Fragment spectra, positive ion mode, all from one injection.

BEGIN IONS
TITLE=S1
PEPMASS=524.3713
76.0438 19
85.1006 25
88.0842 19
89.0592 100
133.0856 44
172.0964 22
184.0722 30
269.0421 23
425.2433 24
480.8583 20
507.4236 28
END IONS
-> No confident match or formula. The spectrum may be mixed. tR 282 s. Collision energy 35.

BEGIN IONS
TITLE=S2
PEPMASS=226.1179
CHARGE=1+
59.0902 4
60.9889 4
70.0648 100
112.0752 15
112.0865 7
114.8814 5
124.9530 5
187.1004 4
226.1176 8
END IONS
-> Fragments: 112.0865 C5H10N3+, 112.0752 C6H10NO+, 70.0648 C4H8N+. Ion formula probably C10H16N3O3+. Estimated probability 0.82. tR 286 s. Collision energy 35.

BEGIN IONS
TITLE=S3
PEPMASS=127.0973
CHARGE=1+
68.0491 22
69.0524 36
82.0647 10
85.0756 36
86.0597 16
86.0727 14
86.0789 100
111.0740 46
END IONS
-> Ion formula probably C5H11N4+. Much of the strong signal is not assigned to this ion. tR 280 s. Collision energy 35.

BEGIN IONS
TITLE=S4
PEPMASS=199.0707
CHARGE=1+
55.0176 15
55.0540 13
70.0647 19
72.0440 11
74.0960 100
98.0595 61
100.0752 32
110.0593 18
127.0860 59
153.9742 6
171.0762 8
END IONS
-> Ion formula C8H11N2O4+; adduct and structure open. Another ion of the same compound would help confirm this. Estimated probability 0.97. tR 284 s. Collision energy 35.

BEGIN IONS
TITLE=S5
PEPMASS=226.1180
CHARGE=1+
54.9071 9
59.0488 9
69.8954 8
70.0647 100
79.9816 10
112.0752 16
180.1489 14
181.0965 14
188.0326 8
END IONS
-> Ion formula probably C10H16N3O3+. Estimated probability 0.82. The spectrum may be mixed. tR 289 s. Collision energy 35.

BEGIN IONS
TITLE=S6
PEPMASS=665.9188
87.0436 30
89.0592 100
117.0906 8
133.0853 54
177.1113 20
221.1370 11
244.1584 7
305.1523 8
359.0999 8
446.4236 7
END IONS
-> No confident match or formula. The spectrum may be mixed. tR 288 s. Collision energy 35.

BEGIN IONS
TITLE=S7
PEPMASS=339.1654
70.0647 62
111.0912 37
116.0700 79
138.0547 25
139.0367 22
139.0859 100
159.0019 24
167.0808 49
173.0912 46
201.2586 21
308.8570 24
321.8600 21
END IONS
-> Likely formula C15H22N4O5 ([M+H]+, ion C15H23N4O5+). Estimated probability 0.72. tR 287 s. Collision energy 35.

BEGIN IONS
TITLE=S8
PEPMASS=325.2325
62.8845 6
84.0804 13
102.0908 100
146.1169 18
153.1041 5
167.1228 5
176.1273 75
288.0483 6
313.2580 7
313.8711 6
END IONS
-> Unassigned. tR 279 s. Collision energy 35.

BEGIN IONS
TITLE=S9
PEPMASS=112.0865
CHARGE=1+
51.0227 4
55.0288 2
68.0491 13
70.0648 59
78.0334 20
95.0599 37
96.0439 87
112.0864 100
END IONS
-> Neutral losses: NH3 to 95.0599. Likely formula C5H9N3 ([M+H]+, ion C5H10N3+). Estimated probability 0.74. tR 286 s. Collision energy 35.
Possible structures for C5H9N3 [M+H]+ (probability): 2,5-dihydropyrrole-1-carboximidamide, N=C(N)N1CC=CC1, p=29%; 5-imino-3,4-dihydro-2H-pyridin-6-amine, N=C1CCCN=C1N, p=6%; none of these, p=65%

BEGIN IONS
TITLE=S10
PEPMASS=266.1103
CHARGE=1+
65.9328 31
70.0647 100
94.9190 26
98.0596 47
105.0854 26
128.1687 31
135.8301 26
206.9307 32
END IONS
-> Ion formula C10H17N3NaO4+; adduct and structure open. Another ion of the same compound would help confirm this. Much of the strong signal is not assigned to this ion. tR 283 s. Collision energy 35.

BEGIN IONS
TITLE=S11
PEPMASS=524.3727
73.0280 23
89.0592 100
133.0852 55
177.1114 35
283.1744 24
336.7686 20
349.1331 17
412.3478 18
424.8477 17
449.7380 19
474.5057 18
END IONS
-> No confident match or formula. tR 280 s. Collision energy 35.

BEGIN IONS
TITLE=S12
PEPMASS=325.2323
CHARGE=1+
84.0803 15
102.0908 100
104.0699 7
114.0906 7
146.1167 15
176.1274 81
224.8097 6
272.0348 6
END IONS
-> Tentative formulas, best first: C14H33N2O6+, score 0.50. tR 286 s. Collision energy 35.

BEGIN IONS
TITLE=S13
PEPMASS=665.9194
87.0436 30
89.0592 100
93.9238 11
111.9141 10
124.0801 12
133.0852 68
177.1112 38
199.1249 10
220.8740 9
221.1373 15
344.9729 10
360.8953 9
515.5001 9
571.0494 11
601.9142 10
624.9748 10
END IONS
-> No annotation. The spectrum may be mixed. tR 284 s. Collision energy 35.

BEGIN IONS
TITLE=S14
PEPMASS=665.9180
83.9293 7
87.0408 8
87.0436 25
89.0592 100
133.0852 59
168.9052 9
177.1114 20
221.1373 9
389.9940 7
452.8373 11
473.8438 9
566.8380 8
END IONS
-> Unassigned. The spectrum may be mixed. tR 281 s. Collision energy 35.

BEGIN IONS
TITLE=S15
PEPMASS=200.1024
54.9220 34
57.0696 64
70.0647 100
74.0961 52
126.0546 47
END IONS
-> Fragments: 126.0546 C6H8NO2+, 74.0961 C4H12N+, 70.0647 C4H8N+, 57.0696 C4H9+. Likely formula C8H13N3O3 ([M+H]+, ion C8H14N3O3+). Class: Carboxylic acids and derivatives. Estimated probability 0.71. The spectrum may be mixed. tR 284 s. Collision energy 35.

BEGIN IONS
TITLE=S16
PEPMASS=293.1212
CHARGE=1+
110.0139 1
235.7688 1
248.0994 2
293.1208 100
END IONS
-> Neutral losses: CH3NO to 248.0994. Ion formula probably C11H18N4NaO4+. A better scan would help confirm this. Estimated probability 0.85. tR 285 s. Collision energy 35.

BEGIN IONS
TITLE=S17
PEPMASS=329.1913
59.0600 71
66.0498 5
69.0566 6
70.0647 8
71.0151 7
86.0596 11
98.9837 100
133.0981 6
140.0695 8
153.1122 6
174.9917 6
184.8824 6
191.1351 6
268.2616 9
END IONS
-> Unassigned. The spectrum may be mixed. tR 284 s. Collision energy 35.

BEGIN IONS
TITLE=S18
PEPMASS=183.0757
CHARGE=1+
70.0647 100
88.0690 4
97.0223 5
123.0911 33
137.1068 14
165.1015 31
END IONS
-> Likely formula C8H10N2O3 ([M+H]+, ion C8H11N2O3+). Estimated probability 0.84. tR 286 s. Collision energy 35.
Possible structures for C8H10N2O3 [M+H]+ (probability): 2-[(2S)-pyrrolidin-2-yl]-1,3-oxazole-4-carboxylic acid, O=C(O)c1coc(C2CCCN2)n1, p=25%; none of these, p=75%

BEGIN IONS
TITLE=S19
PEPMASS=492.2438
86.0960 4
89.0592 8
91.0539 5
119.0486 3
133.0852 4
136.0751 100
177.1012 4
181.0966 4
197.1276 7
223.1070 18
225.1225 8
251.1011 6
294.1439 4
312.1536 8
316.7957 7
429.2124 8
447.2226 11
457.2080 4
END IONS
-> Neutral losses: CH3NO to 447.2226. Likely formula C23H33N5O7 ([M+H]+, ion C23H34N5O7+). Class: Polypeptides. Estimated probability 0.88. tR 288 s. Collision energy 35.
Possible structures for C23H33N5O7 [M+H]+ (probability): CC(C)CC(NC(=O)C1CCC(=O)N1)C(=O)NC(CO)C(=O)NC(Cc1ccc(O)cc1)C(N)=O (in silico), p=14%; none of these, p=86%

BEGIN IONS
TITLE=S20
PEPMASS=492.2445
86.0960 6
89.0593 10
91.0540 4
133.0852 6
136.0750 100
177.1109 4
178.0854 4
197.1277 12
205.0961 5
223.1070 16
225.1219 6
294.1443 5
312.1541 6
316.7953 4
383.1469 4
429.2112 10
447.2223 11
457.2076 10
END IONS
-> Neutral losses: CH3NO to 447.2223. Likely formula C23H33N5O7 ([M+H]+, ion C23H34N5O7+). Class: Polypeptides. Estimated probability 0.86. tR 285 s. Collision energy 35.
Possible structures for C23H33N5O7 [M+H]+ (probability): CC(C)CC(NC(=O)C1CCC(=O)N1)C(=O)NC(CO)C(=O)NC(Cc1ccc(O)cc1)C(N)=O (in silico), p=14%; none of these, p=86%

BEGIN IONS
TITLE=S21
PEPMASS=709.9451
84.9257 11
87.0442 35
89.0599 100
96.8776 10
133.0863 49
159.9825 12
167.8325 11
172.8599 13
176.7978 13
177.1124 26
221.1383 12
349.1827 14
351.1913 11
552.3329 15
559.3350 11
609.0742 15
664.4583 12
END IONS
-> Unknown. The spectrum may be mixed. tR 285 s. Collision energy 35.

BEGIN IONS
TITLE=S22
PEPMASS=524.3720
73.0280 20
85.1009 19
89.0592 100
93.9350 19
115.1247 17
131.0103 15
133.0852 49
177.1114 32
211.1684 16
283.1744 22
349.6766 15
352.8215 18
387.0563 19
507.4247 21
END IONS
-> Unknown. The spectrum may be mixed. tR 286 s. Collision energy 35.

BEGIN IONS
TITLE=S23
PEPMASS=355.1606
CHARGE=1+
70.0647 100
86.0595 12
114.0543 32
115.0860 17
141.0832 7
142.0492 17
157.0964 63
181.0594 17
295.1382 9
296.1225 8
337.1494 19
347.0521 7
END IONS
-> Neutral losses: H2O to 337.1494. Fragments: 337.1494 C15H21N4O5+, 157.0964 C7H13N2O2+, 114.0543 C5H8NO2+, 70.0647 C4H8N+. Ion formula probably C15H23N4O6+. Estimated probability 0.50. tR 285 s. Collision energy 35.

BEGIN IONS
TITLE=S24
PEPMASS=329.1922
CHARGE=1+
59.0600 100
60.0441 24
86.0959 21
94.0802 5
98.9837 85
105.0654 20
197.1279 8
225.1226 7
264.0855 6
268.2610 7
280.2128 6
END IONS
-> No confident match or formula. The spectrum may be mixed. tR 287 s. Collision energy 35.

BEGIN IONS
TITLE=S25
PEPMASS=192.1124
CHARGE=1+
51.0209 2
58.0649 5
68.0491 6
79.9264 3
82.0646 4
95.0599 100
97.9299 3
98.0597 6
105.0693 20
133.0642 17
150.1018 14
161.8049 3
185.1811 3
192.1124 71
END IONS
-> Neutral losses: C2H2O to 150.1018. Fragments: 105.0693 C8H9+, 95.0599 C5H7N2+. Likely formula C10H13N3O ([M+H]+, ion C10H14N3O+). Estimated probability 0.75. tR 288 s. Collision energy 35.
Possible structures for C10H13N3O [M+H]+ (probability): N-[2-(1H-imidazol-5-yl)ethyl]pent-4-ynamide, C#CCCC(=O)NCCc1cnc[nH]1, p=34%; 3-[2-(1H-imidazol-5-yl)ethylamino]cyclopent-2-en-1-one, O=C1C=C(NCCc2cnc[nH]2)CC1, p=8%; none of these, p=58%

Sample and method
Species: Homo sapiens
Mass spectrometer: Obitrap ID-X Tribrid
Time: 2-10 days (fresh, pre-placement)
Material: tibial bone
Decomposition stage: Fresh
Method: HILIC, positive ESI, metabolomics
Clinical group: deceased body donor
Project: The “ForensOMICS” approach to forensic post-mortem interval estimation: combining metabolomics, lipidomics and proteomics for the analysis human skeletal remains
